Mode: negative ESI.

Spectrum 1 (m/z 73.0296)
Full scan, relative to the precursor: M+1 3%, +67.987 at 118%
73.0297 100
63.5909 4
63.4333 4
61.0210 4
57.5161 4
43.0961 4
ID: Ion formula probably C3H5O2-. This scan alone may not settle the call. Retention time: 1112 s. Collision energy 77.

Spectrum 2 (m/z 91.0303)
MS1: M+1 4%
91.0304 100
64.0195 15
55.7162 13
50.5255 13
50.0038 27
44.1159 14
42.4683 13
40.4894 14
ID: Ion C5H3N2-, likely [M-H]- of C5H4N2; structure open. Retention time: 1112 s. Collision energy 77.

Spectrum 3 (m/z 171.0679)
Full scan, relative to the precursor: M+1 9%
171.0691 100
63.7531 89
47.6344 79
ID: Ion formula probably C9H7N4-. This scan alone may not settle the call. Retention time: 1112 s. Collision energy 77.

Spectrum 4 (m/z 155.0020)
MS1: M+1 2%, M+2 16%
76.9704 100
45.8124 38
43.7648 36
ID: Composition C3H7O5S-; not identified further. This scan alone may not settle the call. (p = 0.91). Retention time: 1112 s. Collision energy 77.
Peaks: 76.9704 CHO2S- (C2H6O3 lost)

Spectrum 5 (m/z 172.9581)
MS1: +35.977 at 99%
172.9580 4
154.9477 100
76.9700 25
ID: Ion formula probably C2H5O5S2-. This scan alone may not settle the call. (p = 0.87). Retention time: 1112 s. Collision energy 77.
Peaks: 76.9700 CHO2S- (CH4O3S lost); 154.9477 C2H3O4S2- (H2O lost); 172.9580 C2H5O5S2- precursor

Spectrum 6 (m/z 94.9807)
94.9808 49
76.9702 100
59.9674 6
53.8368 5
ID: Composition CH3O3S-; not identified further. This scan alone may not settle the call. (p = 0.90). Retention time: 1113 s. Collision energy 77.
Chance of each structure for CH4O3S [M-H]-: Methanesulfonic acid, CS(=O)(=O)O (23%); C=S(=O)(O)O (3%); not listed (74%)
Peaks: 76.9702 CHO2S- (H2O lost); 94.9808 CH3O3S- precursor

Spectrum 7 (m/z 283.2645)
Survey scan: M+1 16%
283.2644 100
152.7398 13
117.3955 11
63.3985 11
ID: Composition C18H35O2-; not identified further. This scan alone may not settle the call. Retention time: 1113 s. Collision energy 77.

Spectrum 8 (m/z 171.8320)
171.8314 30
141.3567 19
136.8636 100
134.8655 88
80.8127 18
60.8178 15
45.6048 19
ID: Reads as inorganic or metal-containing ion. This scan alone may not settle the call. (p = 0.78) The spectrum may be mixed. Retention time: 1113 s. Collision energy 77.

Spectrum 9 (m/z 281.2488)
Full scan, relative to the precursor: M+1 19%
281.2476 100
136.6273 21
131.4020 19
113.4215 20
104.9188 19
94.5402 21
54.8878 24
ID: Composition C18H33O2-; not identified further. This scan alone may not settle the call. Some main peaks are unassigned, so the spectrum may be mixed. Retention time: 1113 s. Collision energy 77.

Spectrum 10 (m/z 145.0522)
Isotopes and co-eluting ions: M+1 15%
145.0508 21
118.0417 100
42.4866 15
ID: Ion C7H5N4-, likely [M-H]- of C7H6N4; structure open. This scan alone may not settle the call. (p = 0.92). Retention time: 1114 s. Collision energy 77.
Peaks: 118.0417 C6H4N3- (HCN lost); 145.0508 C7H5N4- precursor

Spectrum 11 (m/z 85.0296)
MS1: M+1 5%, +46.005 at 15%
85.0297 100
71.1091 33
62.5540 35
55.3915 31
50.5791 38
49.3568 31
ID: Composition C4H5O2-; not identified further. This scan alone may not settle the call. Some main peaks are unassigned, so the spectrum may be mixed. Retention time: 1114 s. Collision energy 77.

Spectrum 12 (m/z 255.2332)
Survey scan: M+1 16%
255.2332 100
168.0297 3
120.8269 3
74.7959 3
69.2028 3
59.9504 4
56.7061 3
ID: Composition C16H31O2-; not identified further. This scan alone may not settle the call. Retention time: 1114 s. Collision energy 77.

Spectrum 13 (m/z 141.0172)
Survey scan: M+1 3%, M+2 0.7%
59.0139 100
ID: Ion formula probably C4H6NaO4-. Another ion of the same compound would help confirm this. (p = 0.78). Retention time: 1115 s. Collision energy 77.
Peaks: 59.0139 C2H3O2- (C2H3NaO2 lost)

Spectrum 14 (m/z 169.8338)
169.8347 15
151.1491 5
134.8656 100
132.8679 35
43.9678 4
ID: Reads as inorganic or metal-containing ion. (p = 0.65). Retention time: 1115 s. Collision energy 77.

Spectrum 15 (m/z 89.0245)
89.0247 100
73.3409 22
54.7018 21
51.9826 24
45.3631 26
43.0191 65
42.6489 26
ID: Composition C3H5O3-; not identified further. This scan alone may not settle the call. Retention time: 1115 s. Collision energy 77.

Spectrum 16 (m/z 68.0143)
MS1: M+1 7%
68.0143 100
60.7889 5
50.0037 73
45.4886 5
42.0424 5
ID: Ion C3H2NO-, likely [M-H]- of C3H3NO; structure open. (p = 0.91). Retention time: 1115 s. Collision energy 77.
Peaks: 50.0037 C3N- (H2O lost); 68.0143 C3H2NO- precursor

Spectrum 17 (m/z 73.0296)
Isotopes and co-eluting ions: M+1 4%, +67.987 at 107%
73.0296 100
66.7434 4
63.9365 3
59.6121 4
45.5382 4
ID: Composition C3H5O2-; not identified further. This scan alone may not settle the call. Retention time: 1115 s. Collision energy 77.

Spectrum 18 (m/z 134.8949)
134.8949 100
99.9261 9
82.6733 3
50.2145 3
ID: Reads as inorganic or metal-containing ion. This scan alone may not settle the call. (p = 0.78). Retention time: 1115 s. Collision energy 77.

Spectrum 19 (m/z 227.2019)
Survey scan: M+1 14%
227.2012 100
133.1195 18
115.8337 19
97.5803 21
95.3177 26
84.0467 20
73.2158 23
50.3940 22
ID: Composition C14H27O2-; not identified further. This scan alone may not settle the call. Some main peaks are unassigned, so the spectrum may be mixed. Retention time: 1115 s. Collision energy 77.

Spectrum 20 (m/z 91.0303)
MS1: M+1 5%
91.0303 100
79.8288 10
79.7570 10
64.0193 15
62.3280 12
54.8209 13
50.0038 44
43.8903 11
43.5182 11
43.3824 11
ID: Ion C5H3N2-, likely [M-H]- of C5H4N2; structure open. Retention time: 1115 s. Collision energy 77.

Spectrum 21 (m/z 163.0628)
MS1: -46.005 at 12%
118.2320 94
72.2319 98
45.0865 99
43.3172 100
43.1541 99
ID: Ion formula probably C7H7N4O-. This scan alone may not settle the call. Some main peaks are unassigned, so the spectrum may be mixed. Retention time: 1115 s. Collision energy 77.

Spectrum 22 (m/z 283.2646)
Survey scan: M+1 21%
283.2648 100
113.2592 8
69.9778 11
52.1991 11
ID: Ion formula probably C18H35O2-. This scan alone may not settle the call. Retention time: 1117 s. Collision energy 77.

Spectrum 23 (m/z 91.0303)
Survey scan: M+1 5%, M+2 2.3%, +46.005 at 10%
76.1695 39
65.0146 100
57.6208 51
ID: Ion C5H3N2-, likely [M-H]- of C5H4N2; structure open. This scan alone may not settle the call. (p = 0.89). Retention time: 1117 s. Collision energy 77.
Chance of each structure for C5H4N2 [M-H]-: Pyrrole-2-carbonitrile, N#Cc1ccc[nH]1 (39%); 1H-pyrrole-3-carbonitrile, N#Cc1cc[nH]c1 (9%); 4-isocyanobuta-1,3-dien-1-imine, [C-]#[N+]C=CC=C=N (4%); not listed (48%)
Peaks: 65.0146 C3HN2- (C2H2 lost)

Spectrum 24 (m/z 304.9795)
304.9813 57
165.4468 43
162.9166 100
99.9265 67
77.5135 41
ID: Reads as inorganic or metal-containing ion. This scan alone may not settle the call. (p = 0.78). Retention time: 1117 s. Collision energy 77.

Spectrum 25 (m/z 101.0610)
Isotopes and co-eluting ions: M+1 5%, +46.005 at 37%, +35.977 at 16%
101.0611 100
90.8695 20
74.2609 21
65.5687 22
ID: Composition C5H9O2-; not identified further. This scan alone may not settle the call. Retention time: 1117 s. Collision energy 77.

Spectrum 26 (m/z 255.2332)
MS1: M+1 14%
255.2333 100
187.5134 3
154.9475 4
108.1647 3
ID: Composition C16H31O2-; not identified further. This scan alone may not settle the call. Retention time: 1118 s. Collision energy 77.

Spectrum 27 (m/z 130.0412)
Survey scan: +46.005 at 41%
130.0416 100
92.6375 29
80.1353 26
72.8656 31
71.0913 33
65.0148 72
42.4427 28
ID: Composition C7H4N3-; not identified further. This scan alone may not settle the call. Retention time: 1118 s. Collision energy 77.

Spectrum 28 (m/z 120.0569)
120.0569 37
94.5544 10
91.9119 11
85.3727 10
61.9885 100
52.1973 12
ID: Composition C6H6N3-; not identified further. This scan alone may not settle the call. Some main peaks are unassigned, so the spectrum may be mixed. The spectrum may be mixed. Retention time: 1119 s. Collision energy 77.

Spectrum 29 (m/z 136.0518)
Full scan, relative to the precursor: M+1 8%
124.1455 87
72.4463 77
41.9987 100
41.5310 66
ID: Ion formula probably C6H6N3O-. This scan alone may not settle the call. Retention time: 1119 s. Collision energy 77.

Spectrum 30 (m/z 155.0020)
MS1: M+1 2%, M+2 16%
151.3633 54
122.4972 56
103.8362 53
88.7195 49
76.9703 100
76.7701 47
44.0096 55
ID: Ion formula probably C3H7O5S-. This scan alone may not settle the call. Retention time: 1119 s. Collision energy 77.

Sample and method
Source: Escherichia coli
Instrument: Thermo Orbitrap Exploris 240
Preparation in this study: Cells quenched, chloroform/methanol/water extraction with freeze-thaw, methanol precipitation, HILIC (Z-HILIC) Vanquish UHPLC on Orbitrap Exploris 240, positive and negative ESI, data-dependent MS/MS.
Sample metadata: dose: 4x MIC; strain: clinical isolate; time: 4 h; material: bacterial cell pellet
Project: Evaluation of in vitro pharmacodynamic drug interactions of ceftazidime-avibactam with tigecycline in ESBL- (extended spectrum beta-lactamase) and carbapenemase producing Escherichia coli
